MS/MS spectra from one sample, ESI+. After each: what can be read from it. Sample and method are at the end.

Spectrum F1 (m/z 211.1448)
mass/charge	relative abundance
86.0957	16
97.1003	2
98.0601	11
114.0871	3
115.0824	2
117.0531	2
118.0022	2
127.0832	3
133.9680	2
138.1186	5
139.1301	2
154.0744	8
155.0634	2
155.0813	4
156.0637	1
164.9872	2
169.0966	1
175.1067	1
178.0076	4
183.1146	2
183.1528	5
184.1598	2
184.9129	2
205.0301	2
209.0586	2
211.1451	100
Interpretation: Likely formula C11H18N2O2 ([M+H]+, ion C11H19N2O2+). Class: Carboxylic acids and derivatives. tR 4.0 min.
Peak formulas, by exact mass: 86.0957: C5H12N+; 97.1003: C7H13+; 98.0601: C5H8NO+; 154.0744: C7H10N2O2+•; 155.0813: C7H11N2O2+ (C4H8 lost); 169.0966: C8H13N2O2+ (C3H6 lost); 211.1451: C11H19N2O2+ precursor
Ranked candidates for C11H18N2O2 [M+H]+: Cyclo(proline-leucine), CC(C)CC1NC(=O)C2CCCN2C1=O: 34%; CCCCC1NC(=O)C2CCCN2C1=O: 5%; not listed: 61%

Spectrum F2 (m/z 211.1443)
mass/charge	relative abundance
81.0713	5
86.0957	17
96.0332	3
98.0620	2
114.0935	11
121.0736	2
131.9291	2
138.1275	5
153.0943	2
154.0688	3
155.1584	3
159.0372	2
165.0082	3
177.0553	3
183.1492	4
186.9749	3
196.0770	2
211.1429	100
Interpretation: Tentatively Cyclo(proline-leucine), CC(C)CC1NC(=O)C2CCCN2C1=O or a related isomer (C11H18N2O2, [M+H]+). tR 4.0 min.

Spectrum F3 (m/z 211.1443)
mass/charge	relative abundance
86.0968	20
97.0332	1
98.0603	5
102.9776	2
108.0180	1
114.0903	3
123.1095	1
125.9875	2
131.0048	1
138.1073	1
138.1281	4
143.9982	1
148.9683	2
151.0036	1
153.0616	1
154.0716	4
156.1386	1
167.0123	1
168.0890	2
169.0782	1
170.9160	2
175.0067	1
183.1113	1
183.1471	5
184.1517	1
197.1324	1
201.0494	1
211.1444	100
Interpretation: Tentatively Cyclo(proline-leucine), CC(C)CC1NC(=O)C2CCCN2C1=O or a related isomer (C11H18N2O2, [M+H]+). Class: Carboxylic acids and derivatives. tR 4.1 min.
Peak formulas, by exact mass: 86.0968: C5H12N+; 98.0603: C5H8NO+; 114.0903: C6H12NO+ (C5H7NO lost); 138.1281: C9H16N+ (C2H3NO2 lost); 156.1386: C9H18NO+ (C2HNO lost); 183.1113: C9H15N2O2+ (C2H4 lost); 211.1444: C11H19N2O2+ precursor
Ranked candidates for C11H18N2O2 [M+H]+: Cyclo(proline-leucine), CC(C)CC1NC(=O)C2CCCN2C1=O: 57%; CCCCC1NC(=O)C2CCCN2C1=O: 9%; not listed: 34%

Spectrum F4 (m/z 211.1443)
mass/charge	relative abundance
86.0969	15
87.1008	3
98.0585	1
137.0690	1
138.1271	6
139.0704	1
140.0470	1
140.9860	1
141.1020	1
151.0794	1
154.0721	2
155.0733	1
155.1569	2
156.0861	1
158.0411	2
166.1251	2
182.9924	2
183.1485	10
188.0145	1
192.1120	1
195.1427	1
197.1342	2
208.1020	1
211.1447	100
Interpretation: Likely formula C11H18N2O2 ([M+H]+, ion C11H19N2O2+). Class: Carboxylic acids and derivatives. tR 4.1 min.
Peak formulas, by exact mass: 86.0969: C5H12N+; 98.0585: C5H8NO+; 138.1271: C9H16N+ (C2H3NO2 lost); 141.1020: C7H13N2O+ (C4H6O lost); 154.0721: C7H10N2O2+•; 183.1485: C10H19N2O+ (CO lost); 211.1447: C11H19N2O2+ precursor
Ranked candidates for C11H18N2O2 [M+H]+: Cyclo(proline-leucine), CC(C)CC1NC(=O)C2CCCN2C1=O: 21%; CCCCC1NC(=O)C2CCCN2C1=O: 5%; not listed: 74%

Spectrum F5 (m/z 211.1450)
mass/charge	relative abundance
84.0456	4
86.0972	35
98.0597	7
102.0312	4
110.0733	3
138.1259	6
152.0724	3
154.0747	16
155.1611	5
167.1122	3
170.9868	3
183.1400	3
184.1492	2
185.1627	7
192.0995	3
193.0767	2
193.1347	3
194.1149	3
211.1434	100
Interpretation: The ion is C11H19N2O2+. This scan alone may not settle the call. tR 4.1 min.

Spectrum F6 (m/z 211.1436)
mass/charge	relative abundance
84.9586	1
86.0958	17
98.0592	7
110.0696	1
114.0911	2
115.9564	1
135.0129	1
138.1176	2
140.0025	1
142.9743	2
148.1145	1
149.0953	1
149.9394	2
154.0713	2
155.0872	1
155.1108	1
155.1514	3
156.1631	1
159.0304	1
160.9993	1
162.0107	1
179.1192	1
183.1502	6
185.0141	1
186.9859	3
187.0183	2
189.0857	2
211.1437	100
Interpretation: Likely formula C11H18N2O2 ([M+H]+, ion C11H19N2O2+). Class: Carboxylic acids and derivatives. tR 4.1 min.
Peak formulas, by exact mass: 86.0958: C5H12N+; 98.0592: C5H8NO+; 114.0911: C6H12NO+ (C5H7NO lost); 149.0953: C10H13O+ (CH6N2O lost); 211.1437: C11H19N2O2+ precursor

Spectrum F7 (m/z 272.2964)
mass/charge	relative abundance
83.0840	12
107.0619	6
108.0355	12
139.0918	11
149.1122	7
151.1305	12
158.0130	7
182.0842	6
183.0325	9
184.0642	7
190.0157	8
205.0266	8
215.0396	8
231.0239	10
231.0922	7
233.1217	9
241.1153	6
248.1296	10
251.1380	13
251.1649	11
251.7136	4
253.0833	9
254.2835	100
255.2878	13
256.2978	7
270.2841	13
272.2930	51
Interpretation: Ion formula probably C17H38NO+. tR 4.1 min.

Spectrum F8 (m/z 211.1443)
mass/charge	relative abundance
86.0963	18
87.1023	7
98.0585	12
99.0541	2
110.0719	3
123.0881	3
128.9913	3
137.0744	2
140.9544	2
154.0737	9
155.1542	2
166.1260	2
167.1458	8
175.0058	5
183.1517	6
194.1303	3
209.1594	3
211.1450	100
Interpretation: The ion is C11H19N2O2+. tR 4.2 min.

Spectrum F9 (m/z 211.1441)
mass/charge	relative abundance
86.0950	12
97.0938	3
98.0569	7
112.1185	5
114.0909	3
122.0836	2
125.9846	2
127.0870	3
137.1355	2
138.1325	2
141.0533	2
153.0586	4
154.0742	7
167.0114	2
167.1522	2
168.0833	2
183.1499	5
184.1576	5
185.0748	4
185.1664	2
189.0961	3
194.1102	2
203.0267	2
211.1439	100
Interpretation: Tentatively Cyclo(proline-leucine), CC(C)CC1NC(=O)C2CCCN2C1=O or a related isomer (C11H18N2O2, [M+H]+). tR 4.2 min.

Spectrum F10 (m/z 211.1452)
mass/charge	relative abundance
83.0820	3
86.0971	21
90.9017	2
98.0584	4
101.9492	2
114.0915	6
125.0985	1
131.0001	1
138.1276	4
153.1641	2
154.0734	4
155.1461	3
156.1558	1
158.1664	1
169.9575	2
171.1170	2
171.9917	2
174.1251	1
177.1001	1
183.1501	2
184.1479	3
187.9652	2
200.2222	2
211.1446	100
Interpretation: Tentatively Cyclo(proline-leucine), CC(C)CC1NC(=O)C2CCCN2C1=O or a related isomer (C11H18N2O2, [M+H]+). Class: Carboxylic acids and derivatives. tR 4.2 min.
Peak formulas, by exact mass: 86.0971: C5H12N+; 114.0915: C6H12NO+ (C5H7NO lost); 138.1276: C9H16N+ (C2H3NO2 lost); 154.0734: C7H10N2O2+•; 211.1446: C11H19N2O2+ precursor
Ranked candidates for C11H18N2O2 [M+H]+: Cyclo(proline-leucine), CC(C)CC1NC(=O)C2CCCN2C1=O: 43%; CCCCC1NC(=O)C2CCCN2C1=O: 8%; not listed: 49%

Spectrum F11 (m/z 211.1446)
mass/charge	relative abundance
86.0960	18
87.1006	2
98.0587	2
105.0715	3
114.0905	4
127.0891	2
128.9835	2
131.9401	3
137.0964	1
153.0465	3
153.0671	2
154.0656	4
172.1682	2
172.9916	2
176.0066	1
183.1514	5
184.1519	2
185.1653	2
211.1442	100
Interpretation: Likely formula C11H18N2O2 ([M+H]+, ion C11H19N2O2+). tR 4.2 min.

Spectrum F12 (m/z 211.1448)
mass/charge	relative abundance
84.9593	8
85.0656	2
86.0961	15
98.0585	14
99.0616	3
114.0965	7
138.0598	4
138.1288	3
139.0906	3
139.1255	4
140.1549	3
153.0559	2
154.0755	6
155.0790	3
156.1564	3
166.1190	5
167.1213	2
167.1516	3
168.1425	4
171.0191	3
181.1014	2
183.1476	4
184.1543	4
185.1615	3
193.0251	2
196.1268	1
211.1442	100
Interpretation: Likely formula C11H18N2O2 ([M+H]+, ion C11H19N2O2+). tR 4.2 min.

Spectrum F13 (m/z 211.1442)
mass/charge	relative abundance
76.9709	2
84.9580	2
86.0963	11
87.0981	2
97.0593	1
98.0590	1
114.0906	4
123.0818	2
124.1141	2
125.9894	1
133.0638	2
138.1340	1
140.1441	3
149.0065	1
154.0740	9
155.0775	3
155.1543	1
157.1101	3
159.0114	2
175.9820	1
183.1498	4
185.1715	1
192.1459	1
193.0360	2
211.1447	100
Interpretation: Tentatively Cyclo(proline-leucine), CC(C)CC1NC(=O)C2CCCN2C1=O or a related isomer (C11H18N2O2, [M+H]+). Class: Carboxylic acids and derivatives. tR 4.3 min.
Peak formulas, by exact mass: 86.0963: C5H12N+; 98.0590: C5H8NO+; 114.0906: C6H12NO+ (C5H7NO lost); 133.0638: C9H9O+ (C2H10N2O lost); 140.1441: C9H18N+ (C2HNO2 lost); 154.0740: C7H10N2O2+•; 155.1543: C9H19N2+ (C2O2 lost); 183.1498: C10H19N2O+ (CO lost); 211.1447: C11H19N2O2+ precursor
Ranked candidates for C11H18N2O2 [M+H]+: Cyclo(proline-leucine), CC(C)CC1NC(=O)C2CCCN2C1=O: 43%; CCCCC1NC(=O)C2CCCN2C1=O: 8%; not listed: 49%

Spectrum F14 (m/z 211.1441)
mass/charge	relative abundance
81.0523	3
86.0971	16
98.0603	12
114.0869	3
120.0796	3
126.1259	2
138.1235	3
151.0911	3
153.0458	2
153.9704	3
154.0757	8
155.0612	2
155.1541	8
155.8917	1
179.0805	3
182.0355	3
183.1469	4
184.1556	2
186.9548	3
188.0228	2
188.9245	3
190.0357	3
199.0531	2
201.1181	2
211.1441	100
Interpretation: Tentatively Cyclo(proline-leucine), CC(C)CC1NC(=O)C2CCCN2C1=O or a related isomer (C11H18N2O2, [M+H]+). tR 4.3 min.

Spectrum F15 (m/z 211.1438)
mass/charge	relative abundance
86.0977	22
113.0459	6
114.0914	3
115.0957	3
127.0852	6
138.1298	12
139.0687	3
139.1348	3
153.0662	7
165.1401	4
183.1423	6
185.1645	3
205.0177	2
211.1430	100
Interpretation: Likely formula C11H18N2O2 ([M+H]+, ion C11H19N2O2+). tR 4.3 min.

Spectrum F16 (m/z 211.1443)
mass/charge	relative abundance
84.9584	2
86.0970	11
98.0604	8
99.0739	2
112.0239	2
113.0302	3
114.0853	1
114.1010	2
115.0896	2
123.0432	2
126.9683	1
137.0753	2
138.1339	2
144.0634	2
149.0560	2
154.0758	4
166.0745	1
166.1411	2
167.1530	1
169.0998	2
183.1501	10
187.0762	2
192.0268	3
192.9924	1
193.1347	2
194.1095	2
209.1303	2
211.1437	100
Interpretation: The ion is C11H19N2O2+. tR 4.4 min.

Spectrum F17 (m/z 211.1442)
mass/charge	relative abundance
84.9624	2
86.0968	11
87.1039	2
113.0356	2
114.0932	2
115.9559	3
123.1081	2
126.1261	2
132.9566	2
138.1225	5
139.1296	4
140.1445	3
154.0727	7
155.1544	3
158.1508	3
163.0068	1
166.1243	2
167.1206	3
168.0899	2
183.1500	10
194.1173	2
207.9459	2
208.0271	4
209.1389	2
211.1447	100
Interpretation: Tentatively Cyclo(proline-leucine), CC(C)CC1NC(=O)C2CCCN2C1=O or a related isomer (C11H18N2O2, [M+H]+). tR 4.4 min.

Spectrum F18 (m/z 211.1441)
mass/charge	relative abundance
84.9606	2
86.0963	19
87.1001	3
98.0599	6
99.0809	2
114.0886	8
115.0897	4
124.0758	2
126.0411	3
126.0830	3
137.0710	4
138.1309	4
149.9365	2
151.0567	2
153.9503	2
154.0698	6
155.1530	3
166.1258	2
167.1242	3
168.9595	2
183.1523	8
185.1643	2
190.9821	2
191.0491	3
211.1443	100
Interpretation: Tentatively Cyclo(proline-leucine), CC(C)CC1NC(=O)C2CCCN2C1=O or a related isomer (C11H18N2O2, [M+H]+). tR 4.4 min.

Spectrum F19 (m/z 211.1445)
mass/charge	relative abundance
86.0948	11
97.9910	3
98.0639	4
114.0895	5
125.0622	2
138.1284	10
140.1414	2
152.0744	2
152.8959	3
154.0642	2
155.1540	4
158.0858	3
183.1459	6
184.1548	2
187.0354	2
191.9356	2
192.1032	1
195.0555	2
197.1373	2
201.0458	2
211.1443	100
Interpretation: The ion is C11H19N2O2+. tR 4.5 min.

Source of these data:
Study organism: Homo sapiens
Instrument: maXis
Medium: tryptic soy broth
Material: culture supernatant
Extract: SPE, 100% methanol elution
Method: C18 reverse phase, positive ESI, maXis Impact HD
Setting: anaerobic
Strain: Bacteroides sp. D2
Study: HMP cultures full set
Accession: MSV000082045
